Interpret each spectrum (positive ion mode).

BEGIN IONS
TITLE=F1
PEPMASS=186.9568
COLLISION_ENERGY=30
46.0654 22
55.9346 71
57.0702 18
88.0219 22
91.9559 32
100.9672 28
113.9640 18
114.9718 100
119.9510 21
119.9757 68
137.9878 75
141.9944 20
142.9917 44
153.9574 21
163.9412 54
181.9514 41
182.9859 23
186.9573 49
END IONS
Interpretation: Reads as inorganic or metal-containing ion. (p = 0.80). It comes off at 308 s.

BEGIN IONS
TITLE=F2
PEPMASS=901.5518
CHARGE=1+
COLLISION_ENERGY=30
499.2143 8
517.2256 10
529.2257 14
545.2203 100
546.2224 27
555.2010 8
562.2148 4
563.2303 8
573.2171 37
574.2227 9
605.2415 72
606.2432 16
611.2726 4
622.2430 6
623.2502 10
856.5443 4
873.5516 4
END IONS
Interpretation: Ion C55H73N4O7+, likely [M+H]+ of C55H72N4O7; structure open. (p = 0.84). It comes off at 310 s.
Peak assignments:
  623.2502 C35H35N4O7+
  605.2415 C35H33N4O6+
  573.2171 C36H31NO6+•
  563.2303 C33H31N4O5+
  545.2203 C33H29N4O4+
  529.2257 C33H29N4O3+
  517.2256 C32H29N4O3+
Chance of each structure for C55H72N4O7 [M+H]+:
  C=Cc1c(C)c2cc3nc(c4c5[nH]c(cc6nc(cc1[nH]2)C(C=O)=C6CC)c(C)c5C(=O)C4(O)C(=O)OC)C(CCC(=O)OCC=C(C)CCCC(C)CCCC(C)CCCC(C)C)C3C 0.30
  C=Cc1c(C)c2cc3nc(c4c5[nH]c(cc6nc(cc1[nH]2)C(C=O)=C6CC)c(C)c5C(=O)C4C(=O)OC)C(CCC(=O)OCC=C(C)CCCC(C)CCCC(C)CCCC(C)C)C3(C)O (in silico) 0.03
  not listed 0.67

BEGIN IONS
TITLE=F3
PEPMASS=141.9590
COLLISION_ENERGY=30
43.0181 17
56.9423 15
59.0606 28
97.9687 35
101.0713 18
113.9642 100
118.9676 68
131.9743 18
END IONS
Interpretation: Reads as inorganic or metal-containing ion. (p = 0.80). It comes off at 307 s.

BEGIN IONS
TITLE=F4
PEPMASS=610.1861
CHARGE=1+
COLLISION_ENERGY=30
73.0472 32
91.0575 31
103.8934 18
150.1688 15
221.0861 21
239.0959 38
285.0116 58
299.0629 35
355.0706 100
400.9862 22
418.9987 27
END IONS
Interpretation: Reads as siloxane background ion. (p = 0.95). It comes off at 307 s.

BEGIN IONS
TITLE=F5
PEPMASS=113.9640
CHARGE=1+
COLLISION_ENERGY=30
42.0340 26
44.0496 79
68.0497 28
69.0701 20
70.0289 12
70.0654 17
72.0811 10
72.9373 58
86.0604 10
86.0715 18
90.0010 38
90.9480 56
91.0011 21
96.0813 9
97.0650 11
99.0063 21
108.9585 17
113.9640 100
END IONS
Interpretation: Probably not a sample metabolite as such: iron adduct ion, FeC2H4NO+. (p = 0.97). It comes off at 307 s.

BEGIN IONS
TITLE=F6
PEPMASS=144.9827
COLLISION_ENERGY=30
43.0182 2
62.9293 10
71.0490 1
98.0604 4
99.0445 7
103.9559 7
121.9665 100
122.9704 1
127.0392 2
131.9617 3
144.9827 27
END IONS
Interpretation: Reads as inorganic or metal-containing ion. (p = 0.80). It comes off at 307 s.

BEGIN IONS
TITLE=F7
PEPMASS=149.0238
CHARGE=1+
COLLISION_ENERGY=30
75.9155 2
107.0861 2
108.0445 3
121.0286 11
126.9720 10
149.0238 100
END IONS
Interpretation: Tentative composition C8H5O3+. May be an in-source fragment. It comes off at 308 s.

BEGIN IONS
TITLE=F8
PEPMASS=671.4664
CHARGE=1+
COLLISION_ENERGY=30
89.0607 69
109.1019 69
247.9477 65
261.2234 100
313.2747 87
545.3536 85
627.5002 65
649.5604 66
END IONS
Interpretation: Tentative composition C37H68O8P+. It comes off at 309 s.

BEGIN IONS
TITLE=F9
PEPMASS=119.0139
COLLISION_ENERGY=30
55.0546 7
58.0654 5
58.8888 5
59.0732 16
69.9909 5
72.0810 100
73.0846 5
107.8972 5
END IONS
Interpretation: No annotation. The spectrum may be mixed. It comes off at 311 s.

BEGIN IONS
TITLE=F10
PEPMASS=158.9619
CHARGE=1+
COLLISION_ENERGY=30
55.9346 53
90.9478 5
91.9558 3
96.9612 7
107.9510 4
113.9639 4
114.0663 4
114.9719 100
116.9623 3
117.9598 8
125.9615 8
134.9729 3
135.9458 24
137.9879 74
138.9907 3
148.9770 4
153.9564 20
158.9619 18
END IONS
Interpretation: Reads as inorganic or metal-containing ion. (p = 0.80). It comes off at 306 s.

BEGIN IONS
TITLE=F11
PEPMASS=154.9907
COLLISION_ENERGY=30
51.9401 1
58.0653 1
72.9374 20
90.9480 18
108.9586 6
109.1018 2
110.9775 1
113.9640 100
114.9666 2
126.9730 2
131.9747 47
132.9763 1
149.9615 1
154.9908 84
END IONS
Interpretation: Reads as inorganic or metal-containing ion. (p = 0.80). It comes off at 306 s.

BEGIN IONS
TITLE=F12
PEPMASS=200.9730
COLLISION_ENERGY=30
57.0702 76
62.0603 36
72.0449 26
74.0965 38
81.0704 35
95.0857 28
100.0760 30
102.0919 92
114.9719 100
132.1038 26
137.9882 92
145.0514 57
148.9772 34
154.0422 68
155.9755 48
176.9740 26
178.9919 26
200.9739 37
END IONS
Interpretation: Mass differences fit C3H2O3 to 114.9719. It comes off at 308 s.

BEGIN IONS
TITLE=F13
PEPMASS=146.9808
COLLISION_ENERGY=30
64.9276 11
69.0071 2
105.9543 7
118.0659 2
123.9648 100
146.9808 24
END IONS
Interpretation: Probably not a sample metabolite as such: magnesium adduct ion, MgC2H4N2O2Cl+. (p = 0.69). It comes off at 308 s.

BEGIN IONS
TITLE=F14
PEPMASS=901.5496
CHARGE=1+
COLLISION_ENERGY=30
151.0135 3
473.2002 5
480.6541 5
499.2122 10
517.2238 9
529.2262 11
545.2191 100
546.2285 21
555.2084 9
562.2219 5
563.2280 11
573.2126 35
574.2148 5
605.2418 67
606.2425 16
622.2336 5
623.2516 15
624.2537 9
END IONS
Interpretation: Ion C55H73N4O7+, likely [M+H]+ of C55H72N4O7; structure open. (p = 0.84). It comes off at 309 s.
Peak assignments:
  623.2516 C35H35N4O7+
  605.2418 C35H33N4O6+
  546.2285 C35H32NO5+
  545.2191 C33H29N4O4+
  499.2122 C31H31O6+
Chance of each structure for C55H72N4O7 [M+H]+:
  C=Cc1c(C)c2cc3nc(c4c5[nH]c(cc6nc(cc1[nH]2)C(C=O)=C6CC)c(C)c5C(=O)C4(O)C(=O)OC)C(CCC(=O)OCC=C(C)CCCC(C)CCCC(C)CCCC(C)C)C3C 0.30
  C=Cc1c(C)c2cc3nc(c4c5[nH]c(cc6nc(cc1[nH]2)C(C=O)=C6CC)c(C)c5C(=O)C4C(=O)OC)C(CCC(=O)OCC=C(C)CCCC(C)CCCC(C)CCCC(C)C)C3(C)O (in silico) 0.03
  not listed 0.67

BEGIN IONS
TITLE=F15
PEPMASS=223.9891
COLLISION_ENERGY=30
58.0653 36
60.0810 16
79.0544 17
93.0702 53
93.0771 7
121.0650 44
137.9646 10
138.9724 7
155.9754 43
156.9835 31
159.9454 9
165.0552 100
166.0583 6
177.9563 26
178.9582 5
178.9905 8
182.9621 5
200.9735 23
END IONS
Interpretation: No annotation. The spectrum may be mixed. It comes off at 306 s.

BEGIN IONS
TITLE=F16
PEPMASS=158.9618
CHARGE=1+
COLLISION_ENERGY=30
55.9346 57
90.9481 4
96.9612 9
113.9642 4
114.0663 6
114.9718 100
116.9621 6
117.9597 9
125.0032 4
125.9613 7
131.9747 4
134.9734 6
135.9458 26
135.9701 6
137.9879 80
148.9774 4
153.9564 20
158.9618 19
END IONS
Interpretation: Reads as inorganic or metal-containing ion. (p = 0.80). It comes off at 310 s.

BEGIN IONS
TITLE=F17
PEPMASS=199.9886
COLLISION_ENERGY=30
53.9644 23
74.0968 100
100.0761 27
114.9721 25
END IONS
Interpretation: Probably not a sample metabolite as such: iron adduct ion, FeC5H8N2O3+. This scan alone may not settle the call. (p = 0.93). It comes off at 306 s.

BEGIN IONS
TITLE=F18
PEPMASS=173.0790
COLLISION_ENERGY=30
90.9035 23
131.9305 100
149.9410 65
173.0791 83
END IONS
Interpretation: Reads as inorganic or metal-containing ion. (p = 0.80) The spectrum may be mixed. It comes off at 310 s.

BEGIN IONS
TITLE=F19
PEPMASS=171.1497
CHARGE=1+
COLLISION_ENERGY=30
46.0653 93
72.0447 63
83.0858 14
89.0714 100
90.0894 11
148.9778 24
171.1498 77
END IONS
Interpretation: [M+H]+ of C9H18N2O, probably 3-Cyclohexyl-1,1-dimethylurea, CN(C)C(=O)NC1CCCCC1. Likely class: Organic carbonic acids and derivatives. (p = 0.90). It comes off at 309 s.
Peak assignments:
  171.1498 precursor
  89.0714 C3H9N2O+ (C6H10 lost)
  83.0858 C6H11+ (piece *C1CCCCC1)
  72.0447 C3H6NO+ (C6H13N lost)
  46.0653 C2H8N+ (C7H11NO lost)
Chance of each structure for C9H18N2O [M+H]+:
  3-Cyclohexyl-1,1-dimethylurea, CN(C)C(=O)NC1CCCCC1 0.90
  not listed 0.10

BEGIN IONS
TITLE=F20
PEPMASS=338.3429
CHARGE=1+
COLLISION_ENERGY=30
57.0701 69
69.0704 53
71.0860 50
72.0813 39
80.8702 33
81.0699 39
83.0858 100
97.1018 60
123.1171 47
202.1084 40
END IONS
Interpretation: Likely the lipid FA 22:1 amide (C22H43NO, [M+H]+). (p = 0.86). It comes off at 306 s.
Peak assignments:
  123.1171 C9H15+
  97.1018 C7H13+
  83.0858 C6H11+
  81.0699 C6H9+
  72.0813 C4H10N+
  71.0860 C5H11+
  69.0704 C5H9+
  57.0701 C4H9+

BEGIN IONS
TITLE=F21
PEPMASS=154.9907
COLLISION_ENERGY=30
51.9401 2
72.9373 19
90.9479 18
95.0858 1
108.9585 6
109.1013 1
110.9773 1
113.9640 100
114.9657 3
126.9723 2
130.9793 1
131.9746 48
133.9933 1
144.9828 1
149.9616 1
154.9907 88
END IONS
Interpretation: Reads as inorganic or metal-containing ion. (p = 0.80). It comes off at 311 s.

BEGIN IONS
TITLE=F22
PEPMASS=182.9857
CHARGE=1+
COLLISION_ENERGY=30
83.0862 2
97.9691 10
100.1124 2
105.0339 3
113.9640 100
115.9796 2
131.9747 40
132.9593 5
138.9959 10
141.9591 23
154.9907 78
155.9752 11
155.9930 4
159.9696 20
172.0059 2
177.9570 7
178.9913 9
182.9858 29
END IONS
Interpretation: Reads as inorganic or metal-containing ion. (p = 0.80). It comes off at 307 s.

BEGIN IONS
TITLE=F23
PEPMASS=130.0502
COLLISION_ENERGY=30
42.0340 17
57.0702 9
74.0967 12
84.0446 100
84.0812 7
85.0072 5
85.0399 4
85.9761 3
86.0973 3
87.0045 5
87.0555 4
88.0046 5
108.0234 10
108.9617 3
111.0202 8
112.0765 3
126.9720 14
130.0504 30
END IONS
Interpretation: [M+H]+ of C5H7NO3, probably Pyroglutamic acid, O=C1CCC(C(=O)O)N1. Likely class: Carboxylic acids and derivatives. (p = 0.73) The spectrum may be mixed. It comes off at 310 s.
Peak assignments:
  130.0504 precursor
  84.0446 C4H6NO+ (CH2O2 lost)
  42.0340 C2H4N+ (C3H4O3 lost)
Chance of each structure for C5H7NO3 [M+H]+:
  Pyroglutamic acid, O=C1CCC(C(=O)O)N1 0.73
  not listed 0.27

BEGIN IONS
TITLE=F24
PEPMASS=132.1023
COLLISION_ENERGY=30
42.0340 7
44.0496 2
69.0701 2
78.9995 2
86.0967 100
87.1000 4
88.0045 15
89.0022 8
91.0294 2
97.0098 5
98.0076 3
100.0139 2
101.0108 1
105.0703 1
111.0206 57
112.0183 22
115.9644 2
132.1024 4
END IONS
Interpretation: [M+H]+ of C6H13NO2; a weak lead is Leucine, CC(C)CC(N)C(=O)O or something close to it. Likely class: Carboxylic acids and derivatives. This scan alone may not settle the call. (p = 0.61). It comes off at 309 s.
Peak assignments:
  132.1024 precursor
  86.0967 C5H12N+ (CH2O2 lost)
  42.0340 C2H4N+ (C4H10O2 lost)
Chance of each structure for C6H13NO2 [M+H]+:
  Leucine, CC(C)CC(N)C(=O)O 0.61
  Isoleucine, CCC(C)C(N)C(=O)O 0.06
  not listed 0.33

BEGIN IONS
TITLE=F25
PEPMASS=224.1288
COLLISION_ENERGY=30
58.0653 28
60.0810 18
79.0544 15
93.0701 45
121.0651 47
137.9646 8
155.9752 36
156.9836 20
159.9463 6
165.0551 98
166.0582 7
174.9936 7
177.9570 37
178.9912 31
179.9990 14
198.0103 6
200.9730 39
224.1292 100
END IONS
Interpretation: Tentative composition C12H18NO3+. (p = 0.76) The spectrum may be mixed. It comes off at 310 s.
Peak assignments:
  224.1292 precursor
  165.0551 C9H9O3+ (C3H9N lost)
  121.0651 C8H9O+ (C4H9NO2 lost)
  93.0701 C7H9+ (C5H9NO3 lost)
  79.0544 C6H7+ (C6H11NO3 lost)
  60.0810 C3H10N+ (C9H8O3 lost)
  58.0653 C3H8N+ (C9H10O3 lost)

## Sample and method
Source: Acinetobacter johnsonii
MS platform: Thermo Orbitrap Exploris 120
Study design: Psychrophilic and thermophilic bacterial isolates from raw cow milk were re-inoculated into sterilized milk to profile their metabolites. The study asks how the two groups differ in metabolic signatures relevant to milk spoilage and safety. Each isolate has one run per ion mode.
Group: psychrophile
Method: positive ion mode
Material: sterilized milk culture
Strain: isolate F22
Treatment: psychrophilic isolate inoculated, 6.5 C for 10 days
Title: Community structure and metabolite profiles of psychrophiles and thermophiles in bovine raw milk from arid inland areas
